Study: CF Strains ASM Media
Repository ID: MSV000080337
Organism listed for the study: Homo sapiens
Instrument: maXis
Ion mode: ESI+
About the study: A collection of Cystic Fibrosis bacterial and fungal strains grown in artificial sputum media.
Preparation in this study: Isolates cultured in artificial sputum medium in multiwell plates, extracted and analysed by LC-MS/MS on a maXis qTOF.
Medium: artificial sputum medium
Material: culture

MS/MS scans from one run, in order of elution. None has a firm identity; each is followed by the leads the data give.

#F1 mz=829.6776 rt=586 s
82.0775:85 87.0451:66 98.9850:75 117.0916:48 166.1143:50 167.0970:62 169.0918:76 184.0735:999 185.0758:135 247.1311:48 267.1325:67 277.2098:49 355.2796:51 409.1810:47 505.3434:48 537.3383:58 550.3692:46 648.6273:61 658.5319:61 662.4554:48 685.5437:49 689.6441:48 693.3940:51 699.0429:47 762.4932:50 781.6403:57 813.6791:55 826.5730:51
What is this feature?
Peaks explained: 267.1325 C13H19N2O4+, 184.0735 C5H15NO4P+, 98.9850 H4O4P+, 87.0451 C4H7O2+. Tentative composition C47H94N2O7P+.

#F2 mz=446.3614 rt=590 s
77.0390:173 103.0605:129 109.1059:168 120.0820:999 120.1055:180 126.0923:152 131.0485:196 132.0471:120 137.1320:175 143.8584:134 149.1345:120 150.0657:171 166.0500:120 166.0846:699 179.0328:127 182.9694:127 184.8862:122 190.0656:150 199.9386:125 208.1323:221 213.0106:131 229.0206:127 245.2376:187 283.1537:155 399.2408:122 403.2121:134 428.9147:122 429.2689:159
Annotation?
Peaks explained: 208.1323 C12H18NO2+, 131.0485 C9H7O+, 120.0820 C8H10N+. Ion C28H48NO3+, likely [M+H]+ of C28H47NO3; structure open. Some main peaks are unassigned, so the spectrum may be mixed.

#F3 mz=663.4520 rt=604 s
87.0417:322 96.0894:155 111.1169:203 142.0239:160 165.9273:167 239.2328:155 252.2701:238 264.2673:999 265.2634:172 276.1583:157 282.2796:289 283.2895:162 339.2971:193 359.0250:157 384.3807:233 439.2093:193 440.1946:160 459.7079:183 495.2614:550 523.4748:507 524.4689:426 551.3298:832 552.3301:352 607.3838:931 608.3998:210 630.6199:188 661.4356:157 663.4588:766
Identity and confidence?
Ion formula C42H64O4P+; adduct and structure open. This scan alone may not settle the call. Some main peaks are unassigned, so the spectrum may be mixed.

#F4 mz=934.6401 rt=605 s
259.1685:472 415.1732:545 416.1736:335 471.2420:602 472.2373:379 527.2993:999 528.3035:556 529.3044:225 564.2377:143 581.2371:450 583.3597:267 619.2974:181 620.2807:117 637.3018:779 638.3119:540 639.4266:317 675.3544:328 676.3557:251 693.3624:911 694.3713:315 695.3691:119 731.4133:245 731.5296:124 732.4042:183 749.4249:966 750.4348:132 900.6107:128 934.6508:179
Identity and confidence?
Tentative composition C56H88NO10+. This ion alone may not settle the call.

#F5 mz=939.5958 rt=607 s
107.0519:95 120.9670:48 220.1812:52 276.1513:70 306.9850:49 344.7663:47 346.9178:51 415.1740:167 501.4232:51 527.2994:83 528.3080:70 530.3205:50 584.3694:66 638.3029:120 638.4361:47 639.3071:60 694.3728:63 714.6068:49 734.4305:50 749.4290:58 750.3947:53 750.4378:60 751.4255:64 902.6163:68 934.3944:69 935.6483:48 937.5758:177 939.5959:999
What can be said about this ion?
Tentative composition C56H84NaO10+. This ion alone may not settle the call.

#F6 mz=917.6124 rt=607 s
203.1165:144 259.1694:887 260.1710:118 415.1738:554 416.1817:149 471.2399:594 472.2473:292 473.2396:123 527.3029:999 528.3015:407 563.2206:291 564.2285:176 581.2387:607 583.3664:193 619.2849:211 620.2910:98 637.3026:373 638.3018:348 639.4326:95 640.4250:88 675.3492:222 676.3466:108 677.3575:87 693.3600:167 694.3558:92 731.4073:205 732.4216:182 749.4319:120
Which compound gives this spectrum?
Assigned ions: 637.3026 C36H45O10+, 581.2387 C32H37O10+, 527.3029 C31H43O7+, 471.2399 C27H35O7+, 415.1738 C23H27O7+, 259.1694 C17H23O2+. Likely CC(C)(C)c1cc(CCC(=O)OCC(CO)(COC(=O)CCc2cc(C(C)(C)C)c(O)c(C(C)(C)C)c2)COC(=O)CCc2cc(C(C)(C)C)c(O)c(C(C)(C)C)c2)cc(C(C)(C)C)c1O (C56H84O10, [M+H]+).
Candidates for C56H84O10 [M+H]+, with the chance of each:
- CC(C)(C)c1cc(CCC(=O)OCC(CO)(COC(=O)CCc2cc(C(C)(C)C)c(O)c(C(C)(C)C)c2)COC(=O)CCc2cc(C(C)(C)C)c(O)c(C(C)(C)C)c2)cc(C(C)(C)C)c1O: 0.70
- something else: 0.30

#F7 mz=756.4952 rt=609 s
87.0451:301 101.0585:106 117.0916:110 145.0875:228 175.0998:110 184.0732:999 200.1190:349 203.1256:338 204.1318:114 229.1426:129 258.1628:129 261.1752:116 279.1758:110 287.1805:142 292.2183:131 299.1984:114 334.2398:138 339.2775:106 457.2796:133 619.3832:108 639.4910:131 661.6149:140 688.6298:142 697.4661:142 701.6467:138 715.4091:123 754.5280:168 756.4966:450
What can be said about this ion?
Small ions: 87.0451 C4H7O2+. Formula: undetermined. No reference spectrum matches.

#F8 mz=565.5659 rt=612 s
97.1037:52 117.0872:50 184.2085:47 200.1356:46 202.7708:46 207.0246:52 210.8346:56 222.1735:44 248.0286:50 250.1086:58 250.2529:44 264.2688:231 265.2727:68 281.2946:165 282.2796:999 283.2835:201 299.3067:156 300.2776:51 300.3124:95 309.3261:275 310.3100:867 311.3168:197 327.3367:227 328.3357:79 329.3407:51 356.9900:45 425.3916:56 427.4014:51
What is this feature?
Likely N-[2-(hexadecanoylamino)ethyl]octadecanamide, CCCCCCCCCCCCCCCCCC(=O)NCCNC(=O)CCCCCCCCCCCCCCC or a close isomer (C36H72N2O2, [M+H]+).
Candidates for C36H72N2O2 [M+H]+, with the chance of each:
- N-[2-(hexadecanoylamino)ethyl]octadecanamide, CCCCCCCCCCCCCCCCCC(=O)NCCNC(=O)CCCCCCCCCCCCCCC: 0.70
- something else: 0.30

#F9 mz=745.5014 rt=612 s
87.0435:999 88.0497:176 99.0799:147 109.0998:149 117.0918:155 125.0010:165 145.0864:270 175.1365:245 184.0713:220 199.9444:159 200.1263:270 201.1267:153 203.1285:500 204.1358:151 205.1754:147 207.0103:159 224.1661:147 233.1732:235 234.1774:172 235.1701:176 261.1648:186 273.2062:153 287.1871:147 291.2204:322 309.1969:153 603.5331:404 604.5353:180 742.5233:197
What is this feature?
Small ions: 117.0918 C6H13O2+, 87.0435 C4H7O2+. Formula: undetermined. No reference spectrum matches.

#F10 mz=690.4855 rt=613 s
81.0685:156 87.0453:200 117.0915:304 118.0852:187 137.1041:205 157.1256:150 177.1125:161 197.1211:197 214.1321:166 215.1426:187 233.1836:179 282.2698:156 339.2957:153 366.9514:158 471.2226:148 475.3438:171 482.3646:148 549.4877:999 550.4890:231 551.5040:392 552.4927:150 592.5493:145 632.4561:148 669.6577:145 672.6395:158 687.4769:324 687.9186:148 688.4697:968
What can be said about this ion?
Small ions: 118.0852 C5H12NO2+, 87.0453 C4H7O2+. Formula: undetermined. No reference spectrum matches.

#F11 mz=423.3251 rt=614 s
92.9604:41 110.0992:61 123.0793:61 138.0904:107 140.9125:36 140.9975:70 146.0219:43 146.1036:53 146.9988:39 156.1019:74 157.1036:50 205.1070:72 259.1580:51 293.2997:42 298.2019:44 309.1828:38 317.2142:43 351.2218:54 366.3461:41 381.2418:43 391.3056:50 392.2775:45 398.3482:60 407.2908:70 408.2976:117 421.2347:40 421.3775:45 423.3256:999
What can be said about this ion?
Tentative composition C29H43O2+. This scan alone may not settle the call.

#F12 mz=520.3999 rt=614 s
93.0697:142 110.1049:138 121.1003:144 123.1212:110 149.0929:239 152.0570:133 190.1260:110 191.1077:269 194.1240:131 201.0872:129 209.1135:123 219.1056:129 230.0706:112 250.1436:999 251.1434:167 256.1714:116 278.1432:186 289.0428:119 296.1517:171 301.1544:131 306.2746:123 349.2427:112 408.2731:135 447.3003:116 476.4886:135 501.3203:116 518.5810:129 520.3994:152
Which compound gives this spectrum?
Fragments: 296.1517 C15H22NO5+, 251.1434 C18H19O+, 250.1436 C14H20NO3+, 191.1077 C12H15O2+, 121.1003 C9H13+, 93.0697 C7H9+. Tentative composition C31H54NO5+.

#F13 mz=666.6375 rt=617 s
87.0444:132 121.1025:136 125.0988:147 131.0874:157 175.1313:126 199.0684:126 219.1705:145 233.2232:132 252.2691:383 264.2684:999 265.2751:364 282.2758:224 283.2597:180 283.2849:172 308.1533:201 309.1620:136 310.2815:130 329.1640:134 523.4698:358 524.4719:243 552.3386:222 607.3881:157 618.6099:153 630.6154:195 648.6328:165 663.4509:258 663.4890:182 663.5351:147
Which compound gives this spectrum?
Precursor loses 2 H2O to 630.6154. Fragment formulas: 524.4719 C32H62NO4+, 523.4698 C33H63O4+, 264.2684 C18H34N+, 252.2691 C17H34N+. Probably Cer 42:1;O3, C42H83NO4, as [M+H]+.

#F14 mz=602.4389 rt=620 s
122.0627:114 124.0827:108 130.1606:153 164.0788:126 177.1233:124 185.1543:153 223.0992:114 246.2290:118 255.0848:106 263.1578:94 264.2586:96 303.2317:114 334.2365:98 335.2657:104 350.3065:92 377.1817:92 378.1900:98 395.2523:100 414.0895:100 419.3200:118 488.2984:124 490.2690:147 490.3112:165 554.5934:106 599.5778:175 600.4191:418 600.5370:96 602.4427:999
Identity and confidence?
Tentative composition C34H61NNaO6+. This scan alone may not settle the call.

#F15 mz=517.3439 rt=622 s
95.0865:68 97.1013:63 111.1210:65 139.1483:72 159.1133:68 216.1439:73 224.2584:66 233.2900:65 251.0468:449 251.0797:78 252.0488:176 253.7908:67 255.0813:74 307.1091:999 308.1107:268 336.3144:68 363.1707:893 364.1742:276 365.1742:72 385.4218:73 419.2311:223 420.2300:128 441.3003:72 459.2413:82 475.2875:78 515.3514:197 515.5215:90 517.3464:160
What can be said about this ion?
Fragment formulas: 419.2311 C24H36O4P+, 363.1707 C20H28O4P+, 307.1091 C16H20O4P+, 251.0468 C12H12O4P+. Ion C31H50O4P+, likely [M+H]+ of C31H49O4P; structure open. Class: Organic phosphoric acids and derivatives.
Candidates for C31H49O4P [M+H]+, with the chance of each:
- CC(C)OP(=O)(Oc1ccc(C(C)(C)C)cc1C(C)(C)C)Oc1ccc(C(C)(C)C)cc1C(C)(C)C (in silico): 0.14
- CCCOP(=O)(Oc1ccc(C(C)(C)C)cc1C(C)(C)C)Oc1ccc(C(C)(C)C)cc1C(C)(C)C (in silico): 0.06
- something else: 0.80

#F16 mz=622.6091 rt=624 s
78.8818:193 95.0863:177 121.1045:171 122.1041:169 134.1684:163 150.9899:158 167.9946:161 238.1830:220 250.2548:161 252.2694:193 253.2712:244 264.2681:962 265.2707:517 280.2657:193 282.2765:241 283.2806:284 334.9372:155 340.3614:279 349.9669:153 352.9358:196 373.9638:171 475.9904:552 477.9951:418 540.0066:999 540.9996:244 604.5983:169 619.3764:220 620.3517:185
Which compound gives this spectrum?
Precursor loses H2O to 604.5983. Tentative composition C40H80NO3+. This scan alone may not settle the call.

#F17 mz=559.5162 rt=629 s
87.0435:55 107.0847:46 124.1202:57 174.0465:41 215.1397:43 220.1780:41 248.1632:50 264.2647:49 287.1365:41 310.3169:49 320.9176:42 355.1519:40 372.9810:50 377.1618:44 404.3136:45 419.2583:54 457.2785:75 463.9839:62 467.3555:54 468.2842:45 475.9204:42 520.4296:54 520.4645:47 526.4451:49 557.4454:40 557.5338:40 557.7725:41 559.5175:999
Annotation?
Tentative composition C34H68N2NaO2+. This ion alone may not settle the call.

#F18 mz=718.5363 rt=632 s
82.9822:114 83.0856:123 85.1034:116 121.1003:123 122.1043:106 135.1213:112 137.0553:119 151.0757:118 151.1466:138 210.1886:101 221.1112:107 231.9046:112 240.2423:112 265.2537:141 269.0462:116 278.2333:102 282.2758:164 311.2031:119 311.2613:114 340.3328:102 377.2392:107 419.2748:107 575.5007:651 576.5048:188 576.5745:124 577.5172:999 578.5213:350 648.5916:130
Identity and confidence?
Precursor loses C2H8NO4P to 577.5172. Tentative composition C39H77NO8P+. Class: Glycerophospholipids.

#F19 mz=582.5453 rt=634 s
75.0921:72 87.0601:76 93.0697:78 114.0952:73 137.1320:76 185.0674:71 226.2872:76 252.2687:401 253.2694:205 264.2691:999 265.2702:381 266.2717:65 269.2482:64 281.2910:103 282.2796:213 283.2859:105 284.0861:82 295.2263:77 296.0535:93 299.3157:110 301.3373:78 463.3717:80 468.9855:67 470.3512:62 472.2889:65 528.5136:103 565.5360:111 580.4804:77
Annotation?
Precursor loses 3 H2O to 528.5136. Probably Cer 36:1;O3, C36H71NO4, as [M+H]+.
